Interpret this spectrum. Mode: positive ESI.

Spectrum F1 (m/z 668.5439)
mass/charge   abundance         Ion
   668.5449        0.56 C39H74NO7+ (precursor)
   658.5404        0.74
   641.5136        0.20
   623.5056        0.17
   605.5515        0.11
   575.5067        0.04 C37H67O4+ loss of C2H7NO3
   549.4858        0.38 C35H65O4+
   548.5346        0.02
   423.3119        0.03
   397.2955        0.12 C23H41O5+
   395.2820        0.11 C23H39O5+
   385.2755        0.19
   369.2628        0.04 C21H37O5+
   313.2746        1.00 C19H37O3+
   312.2917        0.02
   311.2380        0.10  C22H31O+
   293.2265        0.06   C22H29+
   257.2493        0.02
   239.2355        0.03
   227.1815        0.02
-> C39H74NO7+; most likely C39H70O7 as [M+NH4]+. No structure assigned. Estimated probability 0.74. Elutes at 7.4 min.

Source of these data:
Species: Rattus norvegicus
Study design: Rats received bilateral rotator cuff tears of the supraspinatus muscle. Muscle lipidomes were profiled at 0, 10, 30 and 60 days after surgery to follow changes over time.
Preparation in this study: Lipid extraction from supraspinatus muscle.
Sample: health: rotator cuff tear; setting: left shoulder; time: 60 days after surgery; material: supraspinatus muscle
Study: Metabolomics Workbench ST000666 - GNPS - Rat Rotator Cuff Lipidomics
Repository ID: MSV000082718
